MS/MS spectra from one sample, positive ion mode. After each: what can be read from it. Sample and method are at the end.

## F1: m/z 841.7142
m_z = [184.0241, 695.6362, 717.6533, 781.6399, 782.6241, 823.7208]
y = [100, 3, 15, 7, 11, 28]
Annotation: Best ion formula, uncertain: C49H98N2O6P+. A better scan would help confirm this. RT 1451 s.

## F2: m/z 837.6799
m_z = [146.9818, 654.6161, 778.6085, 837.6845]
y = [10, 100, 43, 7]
ion = ["C2H5NaO4P+", "", "C44H86NNaO6P+", "C47H95N2NaO6P+ precursor"]
Annotation: Probably SM 42:1;O2, C47H95N2O6P, as [M+Na]+. Confidence 0.83. RT 1471 s.

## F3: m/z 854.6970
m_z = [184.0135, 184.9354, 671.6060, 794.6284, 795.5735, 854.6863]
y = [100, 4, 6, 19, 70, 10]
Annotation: Best ion formula, uncertain: C50H97NO7P+. A better scan would help confirm this. Confidence 0.71. RT 1454 s.

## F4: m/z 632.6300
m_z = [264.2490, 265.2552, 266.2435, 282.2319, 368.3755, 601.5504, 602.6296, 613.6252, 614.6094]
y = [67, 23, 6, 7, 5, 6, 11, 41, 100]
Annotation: The ion is C42H82NO2+. A better scan would help confirm this. Some main peaks are unassigned, so the spectrum may be mixed. RT 1467 s.

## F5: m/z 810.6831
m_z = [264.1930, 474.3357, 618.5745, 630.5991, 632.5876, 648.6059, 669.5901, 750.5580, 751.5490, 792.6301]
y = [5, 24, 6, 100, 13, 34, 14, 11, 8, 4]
ion = ["", "", "", "C45H76N+", "C45H76O+•", "C45H78NO+", "", "", "", ""]
Annotation: Ion C48H92NO8+, likely [M+H]+ of C48H91NO8; structure open. Class: Sphingolipids. A better scan would help confirm this. Confidence 0.93. RT 1451 s.

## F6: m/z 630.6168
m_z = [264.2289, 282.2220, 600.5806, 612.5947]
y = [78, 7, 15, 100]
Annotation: Best ion formula, uncertain: C42H80NO2+. A better scan would help confirm this. Some main peaks are unassigned, so the spectrum may be mixed. RT 1465 s.

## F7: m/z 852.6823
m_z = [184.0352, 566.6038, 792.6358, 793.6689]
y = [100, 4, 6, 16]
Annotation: The ion is C50H95NO7P+. A better scan would help confirm this. RT 1451 s.

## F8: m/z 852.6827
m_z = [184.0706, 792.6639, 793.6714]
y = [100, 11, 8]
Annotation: Best ion formula, uncertain: C50H95NO7P+. RT 1441 s.

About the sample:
Source: Homo sapiens
Acquired on: LTQ Velos ETD
Study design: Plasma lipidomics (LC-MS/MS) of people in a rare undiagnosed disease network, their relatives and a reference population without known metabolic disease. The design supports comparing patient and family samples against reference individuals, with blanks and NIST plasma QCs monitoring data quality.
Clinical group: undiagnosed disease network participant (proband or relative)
Method: LC-MS/MS lipidomics positive mode
Material: blood plasma
Title: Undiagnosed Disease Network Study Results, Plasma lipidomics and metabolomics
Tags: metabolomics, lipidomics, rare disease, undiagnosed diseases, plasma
